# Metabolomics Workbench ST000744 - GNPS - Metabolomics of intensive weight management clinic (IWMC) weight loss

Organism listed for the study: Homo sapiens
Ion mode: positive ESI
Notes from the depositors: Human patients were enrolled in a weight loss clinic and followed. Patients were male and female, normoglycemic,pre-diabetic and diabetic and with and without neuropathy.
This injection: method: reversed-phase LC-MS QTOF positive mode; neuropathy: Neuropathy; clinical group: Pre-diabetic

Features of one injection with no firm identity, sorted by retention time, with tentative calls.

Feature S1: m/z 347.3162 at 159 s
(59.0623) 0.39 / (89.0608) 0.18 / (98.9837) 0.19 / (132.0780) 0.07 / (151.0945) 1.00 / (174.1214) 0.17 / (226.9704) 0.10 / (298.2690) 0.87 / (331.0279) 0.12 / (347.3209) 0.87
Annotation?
Best ion formula, uncertain: C20H43O4+. This scan alone may not settle the call.

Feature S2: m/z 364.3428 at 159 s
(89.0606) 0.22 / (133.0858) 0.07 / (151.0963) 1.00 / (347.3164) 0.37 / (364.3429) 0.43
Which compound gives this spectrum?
Likely 2-[2-(2-tetradecoxyethoxy)ethoxy]ethanol, CCCCCCCCCCCCCCOCCOCCOCCO or a close isomer (C20H42O4, [M+NH4]+).
Peaks: 364.3429: precursor; 347.3164: C20H43O4+; 151.0963: C6H15O4+
Possible structures for C20H42O4 [M+NH4]+ (probability): 0.72 2-[2-(2-tetradecoxyethoxy)ethoxy]ethanol, CCCCCCCCCCCCCCOCCOCCOCCO; 0.28 not listed

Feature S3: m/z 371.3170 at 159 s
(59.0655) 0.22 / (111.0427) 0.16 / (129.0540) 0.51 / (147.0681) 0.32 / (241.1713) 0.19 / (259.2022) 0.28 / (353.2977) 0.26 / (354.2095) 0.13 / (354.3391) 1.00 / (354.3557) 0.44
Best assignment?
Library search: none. No confident formula.

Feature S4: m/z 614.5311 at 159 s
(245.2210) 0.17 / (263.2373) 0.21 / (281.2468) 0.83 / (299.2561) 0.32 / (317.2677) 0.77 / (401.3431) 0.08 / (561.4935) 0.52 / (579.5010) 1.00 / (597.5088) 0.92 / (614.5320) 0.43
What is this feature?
Composition C36H72NO6+; not identified further.
Peaks: 614.5320: precursor; 597.5088: C36H69O6+; 317.2677: C18H37O4+; 299.2561: C18H35O3+; 281.2468: C18H33O2+; 263.2373: C18H31O+

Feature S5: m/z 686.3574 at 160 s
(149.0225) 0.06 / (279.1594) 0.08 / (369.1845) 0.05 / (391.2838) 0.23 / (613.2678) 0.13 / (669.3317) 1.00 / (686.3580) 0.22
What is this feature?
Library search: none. Ranked ion formulas (unconfirmed): C43H48N3O5+, score 0.49; C39H52F3NO4P+, score 0.09. Precursor loses NH3 to 669.3317.

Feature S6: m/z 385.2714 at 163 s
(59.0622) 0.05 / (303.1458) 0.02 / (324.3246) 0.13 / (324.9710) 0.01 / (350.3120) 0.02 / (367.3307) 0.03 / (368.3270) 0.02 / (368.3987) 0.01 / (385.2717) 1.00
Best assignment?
Composition C20H42KO4+; not identified further. Another ion of the same compound would help confirm this.

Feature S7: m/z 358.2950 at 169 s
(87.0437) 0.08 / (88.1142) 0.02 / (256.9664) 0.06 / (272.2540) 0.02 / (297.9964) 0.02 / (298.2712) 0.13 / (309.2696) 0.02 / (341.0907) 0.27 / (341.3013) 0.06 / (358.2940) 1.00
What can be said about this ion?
Best ion formula, uncertain: C20H40NO4+. This spectrum alone may not be enough to confirm it.

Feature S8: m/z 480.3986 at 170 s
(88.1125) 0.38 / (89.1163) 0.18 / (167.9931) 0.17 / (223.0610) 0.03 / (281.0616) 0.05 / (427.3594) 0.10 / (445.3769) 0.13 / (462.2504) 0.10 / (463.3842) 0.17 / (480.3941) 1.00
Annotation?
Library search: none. No confident formula. By mass alone: 88.1125 C5H14N+.
